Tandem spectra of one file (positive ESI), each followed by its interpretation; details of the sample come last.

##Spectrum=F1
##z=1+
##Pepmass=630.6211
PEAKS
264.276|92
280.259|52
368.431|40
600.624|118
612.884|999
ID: Ion formula C42H80NO2+; adduct and structure open. This scan alone may not settle the call. Some main peaks are unassigned, so the spectrum may be mixed. RT = 1485 s

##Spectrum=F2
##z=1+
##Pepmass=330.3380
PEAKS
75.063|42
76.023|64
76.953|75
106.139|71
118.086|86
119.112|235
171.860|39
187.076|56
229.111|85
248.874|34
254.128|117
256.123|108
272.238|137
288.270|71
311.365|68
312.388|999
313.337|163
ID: Ion formula C20H44NO2+; adduct and structure open. Some main peaks are unassigned, so the spectrum may be mixed. RT = 1499 s

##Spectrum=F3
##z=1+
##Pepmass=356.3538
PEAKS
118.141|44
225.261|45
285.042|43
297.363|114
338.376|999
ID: Ion formula C22H46NO2+; adduct and structure open. Some main peaks are unassigned, so the spectrum may be mixed. RT = 1488 s

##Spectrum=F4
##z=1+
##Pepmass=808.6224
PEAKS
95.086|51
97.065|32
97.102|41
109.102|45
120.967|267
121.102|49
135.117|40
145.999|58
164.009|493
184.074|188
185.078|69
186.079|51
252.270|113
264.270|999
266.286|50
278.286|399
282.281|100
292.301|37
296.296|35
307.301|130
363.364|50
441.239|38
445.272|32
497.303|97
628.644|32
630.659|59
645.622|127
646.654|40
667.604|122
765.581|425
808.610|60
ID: Tentative composition C47H87NO7P+. This scan alone may not settle the call. (p = 0.75). RT = 1500 s.
Assigned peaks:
95.086 C7H11+
97.102 C7H13+
109.102 C8H13+
121.102 C9H13+
184.074 C5H15NO4P+
252.270 C17H34N+
264.270 C18H34N+
266.286 C18H36N+
278.286 C19H36N+
282.281 C18H36NO+
307.301 C21H39O+
363.364 C25H47O+
630.659 C43H84NO+
645.622 C43H81O3+
646.654 C43H84NO2+
667.604 C45H79O3+
765.581 C45H82O7P+ loss of C2H5N

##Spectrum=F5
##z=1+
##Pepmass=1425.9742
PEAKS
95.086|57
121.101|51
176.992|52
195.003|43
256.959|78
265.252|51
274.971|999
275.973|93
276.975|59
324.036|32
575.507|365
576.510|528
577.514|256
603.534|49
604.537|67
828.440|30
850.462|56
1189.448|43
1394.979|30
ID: Tentative composition C77H142NaO17P2+. The selected precursor is its M+2 isotope peak. RT = 1505 s

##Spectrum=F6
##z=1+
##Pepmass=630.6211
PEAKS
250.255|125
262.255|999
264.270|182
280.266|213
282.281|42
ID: Tentatively the lipid Cer 42:2;O2 (C42H81NO3, [M+H-H2O]+). (p = 0.65). RT = 1485 s.
Assigned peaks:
250.255 C17H32N+
262.255 C18H32N+
264.270 C18H34N+
280.266 C18H34NO+
282.281 C18H36NO+

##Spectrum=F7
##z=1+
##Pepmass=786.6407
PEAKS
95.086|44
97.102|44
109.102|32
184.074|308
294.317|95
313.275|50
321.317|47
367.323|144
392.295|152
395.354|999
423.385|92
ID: Tentatively the lipid PE O-40:2 (C45H88NO7P, [M+H]+). (p = 0.55). RT = 1495 s.
Assigned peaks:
95.086 C7H11+
97.102 C7H13+
184.074 C5H15NO4P+
294.317 C20H40N+
313.275 C19H37O3+
321.317 C22H41O+
367.323 C23H43O3+
392.295 C20H43NO4P+
395.354 C25H47O3+
423.385 C27H51O3+

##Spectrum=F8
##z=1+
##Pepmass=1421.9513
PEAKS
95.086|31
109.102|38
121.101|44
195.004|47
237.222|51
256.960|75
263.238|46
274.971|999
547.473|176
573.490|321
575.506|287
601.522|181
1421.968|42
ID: Tentatively the lipid CL 68:5 (C77H140O17P2, [M+Na]+). This ion alone may not settle the call. (p = 0.61). RT = 1484 s.
Assigned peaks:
121.101 C9H13+
195.004 C3H9NaO6P+
237.222 C16H29O+
256.960 C3H8NaO8P2+
263.238 C18H31O+
274.971 C3H10NaO9P2+
1421.968 precursor

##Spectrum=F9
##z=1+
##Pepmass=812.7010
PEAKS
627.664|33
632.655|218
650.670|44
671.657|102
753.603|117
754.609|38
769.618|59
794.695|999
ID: Tentative composition C48H94NO8+. RT = 1483 s

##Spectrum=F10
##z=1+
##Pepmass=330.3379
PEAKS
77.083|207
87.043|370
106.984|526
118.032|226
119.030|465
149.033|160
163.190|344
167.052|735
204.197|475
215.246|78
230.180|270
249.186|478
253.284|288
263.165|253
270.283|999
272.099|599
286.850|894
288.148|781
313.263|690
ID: Tentative composition C20H44NO2+. Some main peaks are unassigned, so the spectrum may be mixed. RT = 1490 s

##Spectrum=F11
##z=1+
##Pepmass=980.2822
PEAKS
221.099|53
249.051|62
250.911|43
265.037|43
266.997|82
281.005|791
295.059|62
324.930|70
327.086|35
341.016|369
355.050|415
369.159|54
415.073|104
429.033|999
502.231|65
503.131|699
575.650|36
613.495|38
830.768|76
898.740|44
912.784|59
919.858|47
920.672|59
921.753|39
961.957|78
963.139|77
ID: Reads as siloxane background ion. This scan alone may not settle the call. (p = 0.93). RT = 1493 s

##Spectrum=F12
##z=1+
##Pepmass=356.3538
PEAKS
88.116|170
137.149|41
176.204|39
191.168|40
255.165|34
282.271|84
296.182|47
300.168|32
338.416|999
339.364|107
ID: Ion formula C22H46NO2+; adduct and structure open. Some main peaks are unassigned, so the spectrum may be mixed. RT = 1479 s

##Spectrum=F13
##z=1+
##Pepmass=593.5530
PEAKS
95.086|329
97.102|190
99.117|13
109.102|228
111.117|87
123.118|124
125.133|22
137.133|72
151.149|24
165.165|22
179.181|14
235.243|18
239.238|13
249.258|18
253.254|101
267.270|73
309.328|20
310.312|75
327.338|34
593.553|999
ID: Tentative composition C38H73O4+. RT = 1490 s.
Assigned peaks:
95.086 C7H11+
97.102 C7H13+
99.117 C7H15+
109.102 C8H13+
111.117 C8H15+
123.118 C9H15+
125.133 C9H17+
137.133 C10H17+
151.149 C11H19+
165.165 C12H21+
179.181 C13H23+
235.243 C17H31+
249.258 C18H33+
253.254 C17H33O+
267.270 C18H35O+
593.553 precursor

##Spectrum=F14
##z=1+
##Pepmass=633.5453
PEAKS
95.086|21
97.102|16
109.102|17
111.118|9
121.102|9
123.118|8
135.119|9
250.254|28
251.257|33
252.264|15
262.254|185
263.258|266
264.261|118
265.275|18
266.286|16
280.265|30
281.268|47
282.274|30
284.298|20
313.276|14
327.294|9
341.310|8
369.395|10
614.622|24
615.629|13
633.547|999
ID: By mass alone: 109.102 C8H13+, 97.102 C7H13+, 95.086 C7H11+. RT = 1491 s

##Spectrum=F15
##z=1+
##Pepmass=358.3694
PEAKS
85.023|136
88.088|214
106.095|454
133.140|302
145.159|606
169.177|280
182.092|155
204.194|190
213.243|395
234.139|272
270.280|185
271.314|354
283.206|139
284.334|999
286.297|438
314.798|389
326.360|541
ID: Ion formula C22H48NO2+; adduct and structure open. RT = 1489 s

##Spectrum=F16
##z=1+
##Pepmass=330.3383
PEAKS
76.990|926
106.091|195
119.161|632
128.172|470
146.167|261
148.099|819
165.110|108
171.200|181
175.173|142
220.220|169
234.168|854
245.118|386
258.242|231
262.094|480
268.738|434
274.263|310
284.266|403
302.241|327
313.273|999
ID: Tentative composition C20H44NO2+. Some main peaks are unassigned, so the spectrum may be mixed. RT = 1482 s

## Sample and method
Sample origin: Homo sapiens
MS platform: LTQ Orbitrap Velos
Treatment: viral protein NSP7 plasmid
Time: 48 h
Strain: HEK293T
Material: cells
Project: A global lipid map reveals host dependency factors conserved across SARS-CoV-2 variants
